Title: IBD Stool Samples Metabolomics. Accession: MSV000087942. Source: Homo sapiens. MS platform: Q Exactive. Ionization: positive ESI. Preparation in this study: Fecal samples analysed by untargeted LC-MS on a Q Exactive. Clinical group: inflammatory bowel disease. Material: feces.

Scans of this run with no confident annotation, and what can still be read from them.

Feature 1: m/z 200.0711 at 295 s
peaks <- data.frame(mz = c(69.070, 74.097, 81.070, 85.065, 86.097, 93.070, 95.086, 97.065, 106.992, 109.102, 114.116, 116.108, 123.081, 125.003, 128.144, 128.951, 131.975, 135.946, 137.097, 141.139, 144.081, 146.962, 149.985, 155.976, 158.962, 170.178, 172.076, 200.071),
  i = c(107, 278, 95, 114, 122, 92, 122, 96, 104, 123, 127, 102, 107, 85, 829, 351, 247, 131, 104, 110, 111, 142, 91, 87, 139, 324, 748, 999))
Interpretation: Best ion formula, uncertain: C12H10NO2+. The call may need more than this one scan. Much of the strong signal is not assigned to this ion.

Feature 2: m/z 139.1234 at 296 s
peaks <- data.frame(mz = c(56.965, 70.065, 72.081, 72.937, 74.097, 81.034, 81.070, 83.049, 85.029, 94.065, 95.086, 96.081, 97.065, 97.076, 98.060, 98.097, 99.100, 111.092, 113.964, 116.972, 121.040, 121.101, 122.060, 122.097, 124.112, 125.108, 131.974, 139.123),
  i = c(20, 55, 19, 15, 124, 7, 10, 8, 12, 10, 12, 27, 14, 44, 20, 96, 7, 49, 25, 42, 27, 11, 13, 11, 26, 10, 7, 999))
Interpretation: Best ion formula, uncertain: C8H15N2+. A better scan would help confirm this. Estimated probability 0.86.
Annotated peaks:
- 139.123: precursor
- 125.108: C7H13N2+ (loss of CH2)
- 122.097: C8H12N+ (loss of NH3)
- 111.092: C6H11N2+ (loss of C2H4)
- 98.097: C6H12N+ (loss of C2H3N)
- 97.076: C5H9N2+ (loss of C3H6)
- 96.081: C6H10N+ (loss of C2H5N)
- 95.086: C7H11+ (loss of CH4N2)
- 94.065: C6H8N+ (loss of C2H7N)
- 81.070: C6H9+ (loss of C2H6N2)
- 74.097: C4H12N+ (loss of C4H3N)
- 72.081: C4H10N+ (loss of C4H5N)
- 70.065: C4H8N+ (loss of C4H7N)

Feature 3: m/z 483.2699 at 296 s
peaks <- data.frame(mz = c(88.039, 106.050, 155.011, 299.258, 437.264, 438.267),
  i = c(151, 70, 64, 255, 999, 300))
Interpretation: Losses from the precursor: CH2O2 to 437.264. Small ions: 106.050 C3H8NO3+, 88.039 C3H6NO2+. Formula: undetermined. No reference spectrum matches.

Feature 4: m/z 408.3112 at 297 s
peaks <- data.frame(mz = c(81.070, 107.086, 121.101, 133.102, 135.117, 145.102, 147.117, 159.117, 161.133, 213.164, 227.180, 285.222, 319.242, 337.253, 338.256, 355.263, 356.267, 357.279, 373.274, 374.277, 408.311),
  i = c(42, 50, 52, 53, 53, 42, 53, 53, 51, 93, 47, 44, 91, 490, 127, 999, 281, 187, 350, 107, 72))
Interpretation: [M+NH4]+ of C24H38O4; a weak lead is 7alpha-hydroxy-3-oxo-5beta-cholan-24-oate, CC(CCC(=O)O)C1CCC2C3C(O)CC4CC(=O)CCC4(C)C3CCC12C or something close to it. Likely class: Steroids and steroid derivatives. Estimated probability 0.69.
Candidates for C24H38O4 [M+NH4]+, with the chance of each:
- 7alpha-hydroxy-3-oxo-5beta-cholan-24-oate, CC(CCC(=O)O)C1CCC2C3C(O)CC4CC(=O)CCC4(C)C3CCC12C: 42%
- 12alpha-hydroxy-3-oxo-5beta-cholan-24-oate, CC(CCC(=O)O)C1CCC2C3CCC4CC(=O)CCC4(C)C3CC(O)C12C: 24%
- 3beta-Hydroxy-11-oxo-5beta-cholan-24-oic Acid, CC(CCC(=O)O)C1CCC2C3CCC4CC(O)CCC4(C)C3C(=O)CC12C: 6%
- CC(CCC(=O)O)C1CCC2C3CC(=O)C4CC(O)CCC4(C)C3CCC12C: 5%
- something else: 23%
Annotated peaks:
- 408.311: precursor
- 373.274: C24H37O3+ (loss of H2O + NH3)
- 355.263: C24H35O2+ (loss of 2 H2O + NH3)
- 337.253: C24H33O+ (loss of H9NO3)
- 319.242: C24H31+ (loss of H11NO4)
- 213.164: C16H21+
- 161.133: C12H17+
- 159.117: C12H15+
- 147.117: C11H15+
- 145.102: C11H13+
- 135.117: C10H15+
- 133.102: C10H13+
- 121.101: C9H13+
- 107.086: C8H11+
- 81.070: C6H9+

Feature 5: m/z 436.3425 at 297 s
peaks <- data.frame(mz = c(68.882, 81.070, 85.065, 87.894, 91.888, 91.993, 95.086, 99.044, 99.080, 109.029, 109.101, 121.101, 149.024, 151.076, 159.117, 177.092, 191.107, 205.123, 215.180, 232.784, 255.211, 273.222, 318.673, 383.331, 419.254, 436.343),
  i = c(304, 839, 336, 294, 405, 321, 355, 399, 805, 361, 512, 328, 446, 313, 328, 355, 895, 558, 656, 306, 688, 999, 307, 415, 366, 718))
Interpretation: Best ion formula, uncertain: C26H46NO4+. Estimated probability 0.88.
Candidates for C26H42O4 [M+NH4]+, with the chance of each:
- Maxacalcitol, C=C1C(=CC=C2CCCC3(C)C2CCC3C(C)OCCC(C)(C)O)CC(O)CC1O: 26%
- CCCCCCOC(=O)OC1CCC2C3CCC4CC(O)C=CC4(C)C3CCC12C: 3%
- CCCCOC(=O)OC1CCC2C3CCC4CC(OCC)C=CC4(C)C3CCC12C: 3%
- something else: 68%
Annotated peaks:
- 436.343: precursor
- 273.222: C19H29O+
- 215.180: C16H23+
- 205.123: C13H17O2+
- 191.107: C12H15O2+
- 177.092: C11H13O2+
- 159.117: C12H15+
- 151.076: C9H11O2+
- 149.024: C8H5O3+
- 121.101: C9H13+
- 109.101: C8H13+
- 109.029: C6H5O2+
- 99.080: C6H11O+
- 99.044: C5H7O2+
- 95.086: C7H11+
- 85.065: C5H9O+
- 81.070: C6H9+

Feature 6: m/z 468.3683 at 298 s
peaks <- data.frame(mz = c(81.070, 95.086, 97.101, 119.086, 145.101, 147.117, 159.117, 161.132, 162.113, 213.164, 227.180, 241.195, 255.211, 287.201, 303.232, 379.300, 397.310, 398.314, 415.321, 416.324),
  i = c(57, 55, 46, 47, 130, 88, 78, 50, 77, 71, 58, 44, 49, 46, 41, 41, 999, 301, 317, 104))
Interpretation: Likely trihydroxycholestanoic acid, CC(CCCC(C)C1CCC2C3C(O)CC4CC(O)CCC4(C)C3CC(O)C12C)C(=O)O (C27H46O5, [M+NH4]+). Likely class: Steroids and steroid derivatives. Estimated probability 0.76.
Candidates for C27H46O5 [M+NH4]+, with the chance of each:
- trihydroxycholestanoic acid, CC(CCCC(C)C1CCC2C3C(O)CC4CC(O)CCC4(C)C3CC(O)C12C)C(=O)O: 76%
- CC(CCCC(C)C1CC(O)C2C3C(O)CC4CC(O)CCC4(C)C3CCC12C)C(=O)O: 3%
- something else: 21%
Annotated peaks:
- 415.321: C27H43O3+ (loss of 2 H2O + NH3)
- 397.310: C27H41O2+ (loss of H9NO3)
- 379.300: C27H39O+ (loss of H11NO4)
- 255.211: C19H27+
- 241.195: C18H25+
- 227.180: C17H23+
- 213.164: C16H21+
- 162.113: C7H16NO3+
- 161.132: C12H17+
- 159.117: C12H15+
- 147.117: C11H15+
- 145.101: C11H13+
- 119.086: C9H11+
- 97.101: C7H13+
- 95.086: C7H11+
- 81.070: C6H9+

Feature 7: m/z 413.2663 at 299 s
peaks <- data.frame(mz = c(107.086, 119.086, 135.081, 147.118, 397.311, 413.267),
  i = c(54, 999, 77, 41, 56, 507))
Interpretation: [M+Na]+ of C24H38O4; a weak lead is 7alpha-hydroxy-3-oxo-5beta-cholan-24-oate, CC(CCC(=O)O)C1CCC2C3C(O)CC4CC(=O)CCC4(C)C3CCC12C or something close to it. Estimated probability 0.54.
Candidates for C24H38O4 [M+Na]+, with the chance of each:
- 7alpha-hydroxy-3-oxo-5beta-cholan-24-oate, CC(CCC(=O)O)C1CCC2C3C(O)CC4CC(=O)CCC4(C)C3CCC12C: 26%
- CC(CCC(=O)O)C1CCC2C3CC(=O)C4CC(O)CCC4(C)C3CCC12C: 17%
- Apocholic acid, CC(CCC(=O)O)C1CCC2=C3CCC4CC(O)CCC4(C)C3CC(O)C21C: 13%
- 3beta-Hydroxy-11-oxo-5beta-cholan-24-oic Acid, CC(CCC(=O)O)C1CCC2C3CCC4CC(O)CCC4(C)C3C(=O)CC12C: 7%
- something else: 37%
Annotated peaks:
- 413.267: precursor
- 147.118: C11H15+
- 135.081: C9H11O+
- 119.086: C9H11+
- 107.086: C8H11+

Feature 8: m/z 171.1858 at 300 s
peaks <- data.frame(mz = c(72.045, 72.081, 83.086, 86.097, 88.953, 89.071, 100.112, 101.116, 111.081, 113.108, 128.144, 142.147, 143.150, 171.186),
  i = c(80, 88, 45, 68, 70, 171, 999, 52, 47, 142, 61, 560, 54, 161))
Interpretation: Ion C10H23N2+, likely [M+H]+ of C10H22N2; structure open. Estimated probability 0.88.
Candidates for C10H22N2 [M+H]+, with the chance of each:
- N,N,N',N'-tetraethylethene-1,2-diamine, CCN(C=CN(CC)CC)CC: 17%
- something else: 83%
Annotated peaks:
- 171.186: precursor
- 128.144: C8H18N+ (loss of C2H5N)
- 113.108: C6H13N2+ (loss of C4H10)
- 100.112: C6H14N+ (loss of C4H9N)
- 86.097: C5H12N+ (loss of C5H11N)
- 83.086: C6H11+ (loss of C4H12N2)
- 72.081: C4H10N+ (loss of C6H13N)

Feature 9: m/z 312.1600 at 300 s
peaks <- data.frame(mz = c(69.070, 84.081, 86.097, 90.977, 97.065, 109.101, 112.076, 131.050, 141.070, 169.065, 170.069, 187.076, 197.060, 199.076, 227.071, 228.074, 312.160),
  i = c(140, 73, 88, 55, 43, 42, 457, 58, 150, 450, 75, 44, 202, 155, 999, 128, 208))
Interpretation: Likely Piperettine, O=C(C=CC=CC=Cc1ccc2c(c1)OCO2)N1CCCCC1 (C19H21NO3, [M+H]+). Likely class: Benzodioxoles. Estimated probability 0.71.
Candidates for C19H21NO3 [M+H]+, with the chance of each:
- Piperettine, O=C(C=CC=CC=Cc1ccc2c(c1)OCO2)N1CCCCC1: 71%
- something else: 29%
Annotated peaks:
- 312.160: precursor
- 227.071: C14H11O3+ (piece *C(=O)C=CC=CC=Cc1ccc2c(c1)OCO2)
- 199.076: C13H11O2+ (piece *C=CC=CC=Cc1ccc2c(c1)OCO2)
- 197.060: C13H9O2+
- 187.076: C12H11O2+
- 169.065: C12H9O+
- 141.070: C11H9+
- 131.050: C9H7O+
- 112.076: C6H10NO+ (piece *C(=O)N1CCCCC1)
- 109.101: C8H13+
- 97.065: C6H9O+
- 86.097: C5H12N+ (piece *N1CCCCC1)
- 84.081: C5H10N+ tetrahydropyridinium (piperidine type)
- 69.070: C5H9+

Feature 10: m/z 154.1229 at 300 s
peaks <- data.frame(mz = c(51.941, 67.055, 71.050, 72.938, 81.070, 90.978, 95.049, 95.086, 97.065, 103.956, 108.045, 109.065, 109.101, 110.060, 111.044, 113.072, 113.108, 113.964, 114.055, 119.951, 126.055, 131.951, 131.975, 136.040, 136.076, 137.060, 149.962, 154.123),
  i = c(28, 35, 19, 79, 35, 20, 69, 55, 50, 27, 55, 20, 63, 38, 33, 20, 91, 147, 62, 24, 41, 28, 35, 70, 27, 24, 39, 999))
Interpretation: The ion is C9H16NO+. A better scan would help confirm this.

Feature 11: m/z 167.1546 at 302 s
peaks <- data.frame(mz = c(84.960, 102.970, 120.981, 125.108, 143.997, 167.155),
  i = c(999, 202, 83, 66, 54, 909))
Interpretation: Best ion formula, uncertain: C10H19N2+. The call may need more than this one scan. Much of the strong signal is not assigned to this ion.

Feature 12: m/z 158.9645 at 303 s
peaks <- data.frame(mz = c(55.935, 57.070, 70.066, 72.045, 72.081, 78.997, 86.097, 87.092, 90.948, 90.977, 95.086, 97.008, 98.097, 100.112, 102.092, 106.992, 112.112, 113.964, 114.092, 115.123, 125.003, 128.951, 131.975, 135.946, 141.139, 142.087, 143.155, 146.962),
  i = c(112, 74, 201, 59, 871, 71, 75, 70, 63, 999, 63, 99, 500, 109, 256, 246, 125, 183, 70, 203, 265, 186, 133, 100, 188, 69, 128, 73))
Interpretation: Formula: undetermined. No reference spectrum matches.

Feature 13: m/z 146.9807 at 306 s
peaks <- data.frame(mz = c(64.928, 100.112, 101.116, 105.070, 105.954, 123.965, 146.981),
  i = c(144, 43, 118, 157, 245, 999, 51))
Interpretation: Likely inorganic or metal-containing ion. Estimated probability 0.80.

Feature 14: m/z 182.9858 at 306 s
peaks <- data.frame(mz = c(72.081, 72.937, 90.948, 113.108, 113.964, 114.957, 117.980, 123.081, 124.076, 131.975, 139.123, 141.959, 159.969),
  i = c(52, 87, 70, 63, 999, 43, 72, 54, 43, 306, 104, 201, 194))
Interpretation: Likely inorganic or metal-containing ion. Estimated probability 0.80.

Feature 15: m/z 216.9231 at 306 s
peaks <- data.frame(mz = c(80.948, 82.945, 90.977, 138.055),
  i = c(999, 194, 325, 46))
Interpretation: Reads as salt cluster ion (C2O2ClF3Na3+). Estimated probability 0.97.

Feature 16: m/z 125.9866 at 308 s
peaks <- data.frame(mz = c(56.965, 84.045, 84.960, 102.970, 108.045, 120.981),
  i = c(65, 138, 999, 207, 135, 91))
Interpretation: Reads as calcium adduct ion (CaC3H4NO2+). Estimated probability 0.65.

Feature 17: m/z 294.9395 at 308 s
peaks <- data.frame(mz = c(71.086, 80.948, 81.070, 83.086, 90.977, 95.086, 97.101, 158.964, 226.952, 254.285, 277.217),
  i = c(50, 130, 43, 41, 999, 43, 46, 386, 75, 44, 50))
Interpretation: Likely inorganic or metal-containing ion. Estimated probability 0.80.

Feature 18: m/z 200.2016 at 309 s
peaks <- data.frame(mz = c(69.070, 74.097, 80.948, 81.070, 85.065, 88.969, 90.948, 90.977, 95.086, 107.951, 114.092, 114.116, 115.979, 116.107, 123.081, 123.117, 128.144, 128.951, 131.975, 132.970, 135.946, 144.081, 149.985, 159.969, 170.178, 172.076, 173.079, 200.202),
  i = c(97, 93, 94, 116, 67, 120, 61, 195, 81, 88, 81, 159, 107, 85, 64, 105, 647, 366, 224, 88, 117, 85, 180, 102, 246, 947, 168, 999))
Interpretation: Best ion formula, uncertain: C12H26NO+. A better scan would help confirm this. Much of the strong signal is not assigned to this ion.

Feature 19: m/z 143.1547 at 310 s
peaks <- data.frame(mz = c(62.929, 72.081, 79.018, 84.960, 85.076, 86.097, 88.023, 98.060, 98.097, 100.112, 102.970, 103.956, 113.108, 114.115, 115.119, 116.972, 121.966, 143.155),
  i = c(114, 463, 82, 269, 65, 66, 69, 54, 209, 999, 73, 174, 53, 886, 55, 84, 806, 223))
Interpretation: Ion C8H19N2+, likely [M+H]+ of C8H18N2; structure open. Estimated probability 0.80.
Annotated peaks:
- 143.155: precursor
- 113.108: C6H13N2+ (loss of C2H6)
- 100.112: C6H14N+ (loss of C2H5N)
- 98.097: C6H12N+ (loss of C2H7N)
- 86.097: C5H12N+ (loss of C3H7N)
- 85.076: C4H9N2+ (loss of C4H10)
- 72.081: C4H10N+ (loss of C4H9N)
